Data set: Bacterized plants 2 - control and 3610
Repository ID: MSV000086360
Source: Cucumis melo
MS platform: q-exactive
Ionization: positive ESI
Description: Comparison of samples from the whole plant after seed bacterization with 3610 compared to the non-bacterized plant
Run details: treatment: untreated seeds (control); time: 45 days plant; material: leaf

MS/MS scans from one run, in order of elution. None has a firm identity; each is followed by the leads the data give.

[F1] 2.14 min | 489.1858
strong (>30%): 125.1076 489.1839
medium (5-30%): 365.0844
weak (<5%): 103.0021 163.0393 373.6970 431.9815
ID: Small ions: 125.1076 C7H13N2+, 103.0021 C3H3O4+.

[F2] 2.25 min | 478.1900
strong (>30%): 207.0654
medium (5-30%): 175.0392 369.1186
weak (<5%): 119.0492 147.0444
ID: Formula candidates: C18H33NNaO12+, score 0.42.

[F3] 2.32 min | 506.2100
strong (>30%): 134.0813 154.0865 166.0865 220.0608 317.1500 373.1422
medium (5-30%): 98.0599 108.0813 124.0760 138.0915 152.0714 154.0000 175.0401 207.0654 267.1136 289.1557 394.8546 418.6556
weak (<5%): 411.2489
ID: Small ions: 154.0865 C8H12NO2+, 152.0714 C8H10NO2+, 138.0915 C8H12NO+, 134.0813 C5H12NO3+, 124.0760 C7H10NO+, 108.0813 C7H10N+, 98.0599 C5H8NO+.

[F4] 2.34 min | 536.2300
strong (>30%): 76.0219 [C2H6NS+] 162.0222 [C5H8NO3S+] 179.0489 308.0906 [C10H18N3O6S+]
medium (5-30%): 81.0338 [C5H5O+] 116.0167 [C4H6NOS+] 130.0503 [C5H8NO3+] 142.0307 144.0111 [C5H6NO2S+] 151.0392 [C8H7O3+] 163.0391 [C9H7O3+] 175.1118 [C12H15O+] 193.1227 [C12H17O2+] 211.1333 [C12H19O3+] 233.0594
weak (<5%): 83.0858 [C6H11+] 145.0608 351.2666 409.7587 435.6791 523.8284 536.2360
ID: C22H38N3O10S+; most likely C22H37N3O10S as [M+H]+. No structure assigned. Estimated probability 0.75.

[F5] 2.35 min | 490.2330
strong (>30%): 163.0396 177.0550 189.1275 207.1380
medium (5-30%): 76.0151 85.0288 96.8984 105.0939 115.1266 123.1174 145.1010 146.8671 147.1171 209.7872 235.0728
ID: Small ions: 147.1171 C11H15+, 145.1010 C11H13+, 123.1174 C9H15+, 85.0288 C4H5O2+.

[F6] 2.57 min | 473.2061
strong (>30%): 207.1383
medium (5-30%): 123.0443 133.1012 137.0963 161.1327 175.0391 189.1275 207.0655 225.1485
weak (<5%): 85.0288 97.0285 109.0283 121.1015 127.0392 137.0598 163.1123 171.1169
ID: Small ions: 161.1327 C12H17+, 137.0963 C9H13O+, 133.1012 C10H13+, 123.0443 C7H7O2+.

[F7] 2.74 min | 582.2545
strong (>30%): 163.0392 [C9H7O3+]
medium (5-30%): 121.0649 [C8H9O+] 205.1224 [C13H17O2+] 223.1325 [C13H19O3+]
weak (<5%): 145.0285 163.1123 181.0493
ID: Best ion formula, uncertain: C28H40NO12+. Estimated probability 0.86.

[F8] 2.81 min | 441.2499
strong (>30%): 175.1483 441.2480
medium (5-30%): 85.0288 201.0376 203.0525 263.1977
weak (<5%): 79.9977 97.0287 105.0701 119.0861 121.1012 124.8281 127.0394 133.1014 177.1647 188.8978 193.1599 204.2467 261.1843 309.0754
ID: Small ions: 133.1014 C10H13+, 127.0394 C6H7O3+, 119.0861 C9H11+, 105.0701 C8H9+, 97.0287 C5H5O2+, 85.0288 C4H5O2+.

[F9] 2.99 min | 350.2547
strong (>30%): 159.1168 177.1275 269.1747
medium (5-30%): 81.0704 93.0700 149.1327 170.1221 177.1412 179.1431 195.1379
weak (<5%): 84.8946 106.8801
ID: Formula candidates: C17H36NO6+, score 0.82. The first would be C17H32O6 as [M+NH4]+. Under C17H36NO6+: fragments: 269.1747 C15H25O4+, 179.1431 C12H19O+, 177.1275 C12H17O+, 159.1168 C12H15+, 149.1327 C11H17+, 93.0700 C7H9+, 81.0704 C6H9+.

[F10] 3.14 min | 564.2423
strong (>30%): 163.0392 [C9H7O3+]
medium (5-30%): 140.0682 145.0287 [C9H5O2+] 177.0548 [C10H9O3+] 178.0581 307.0808 [C15H15O7+]
weak (<5%): 146.0321 181.0494 [C9H9O4+]
ID: C28H38NO11+; most likely C28H34O11 as [M+NH4]+. No structure assigned. Estimated probability 0.76.

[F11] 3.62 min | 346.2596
strong (>30%): 81.0702 [C6H9+] 93.0700 [C7H9+] 95.0856 [C7H11+] 107.0857 [C8H11+] 119.0857 [C9H11+] 121.1012 [C9H13+] 133.1013 [C10H13+] 195.1382 235.1695 [C15H23O2+ (loss of C3H13NO3)] 275.2005 [C18H27O2+ (loss of H9NO3)]
medium (5-30%): 79.0544 [C6H7+] 91.0543 [C7H7+] 105.0699 [C8H9+] 109.1011 [C8H13+] 117.0698 [C9H9+] 131.0855 [C10H11+] 135.1169 [C10H15+] 147.1168 [C11H15+ (loss of C7H21NO5)] 173.1328 [C13H17+ (loss of C5H19NO5)] 199.1482 [C15H19+ (loss of C3H17NO5)] 213.1481 [C12H21O3+ (loss of C6H15NO2)] 293.2109 [C18H29O3+ (loss of 2 H2O + NH3)]
ID: Tentatively the lipid FA 18:2;O3 (C18H32O5, [M+NH4]+). Estimated probability 0.52.

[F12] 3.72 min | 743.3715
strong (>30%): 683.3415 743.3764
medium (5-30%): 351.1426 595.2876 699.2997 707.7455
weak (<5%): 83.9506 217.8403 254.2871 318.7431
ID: Best ion formula, uncertain: C36H56NO15+. What was isolated is the M+1 isotope of that ion.

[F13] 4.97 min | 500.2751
strong (>30%): 120.9659 164.0082 [C2H8NNaO4P+] 311.2586 [C19H35O3+ (loss of C4H9NNaO4P)] 337.2749 [C21H37O3+ (loss of C2H7NNaO4P)] 457.2333 [C21H39NaO7P+ (loss of C2H5N)]
medium (5-30%): 83.0857 [C6H11+] 95.0856 [C7H11+] 97.1013 [C7H13+] 121.1007 [C9H13+] 137.9707 158.8494 334.2613 338.3880 355.0155 500.2732 [C23H44NNaO7P+ (precursor)]
weak (<5%): 81.0703 [C6H9+]
ID: Probably LPE 18:2, C23H44NO7P, as [M+Na]+. This scan alone may not settle the call. Estimated probability 0.85.

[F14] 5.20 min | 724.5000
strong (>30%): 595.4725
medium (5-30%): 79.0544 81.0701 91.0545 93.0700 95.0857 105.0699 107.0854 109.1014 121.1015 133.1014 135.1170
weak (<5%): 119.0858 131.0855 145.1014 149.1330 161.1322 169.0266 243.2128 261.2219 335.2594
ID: Formula candidates: C40H70NO10+, score 0.89. Under C40H70NO10+: fragments: 595.4725 C39H63O4+, 161.1322 C12H17+, 149.1330 C11H17+, 135.1170 C10H15+, 133.1014 C10H13+, 121.1015 C9H13+, 119.0858 C9H11+, 109.1014 C8H13+, 107.0854 C8H11+, 105.0699 C8H9+, 95.0857 C7H11+, 93.0700 C7H9+, 91.0545 C7H7+, 81.0701 C6H9+, 79.0544 C6H7+.

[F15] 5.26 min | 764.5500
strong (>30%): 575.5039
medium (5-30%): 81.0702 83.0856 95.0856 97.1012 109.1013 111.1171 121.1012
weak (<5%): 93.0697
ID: Small ions: 121.1012 C9H13+, 111.1171 C8H15+, 109.1013 C8H13+, 97.1012 C7H13+, 95.0856 C7H11+, 83.0856 C6H11+, 81.0702 C6H9+.
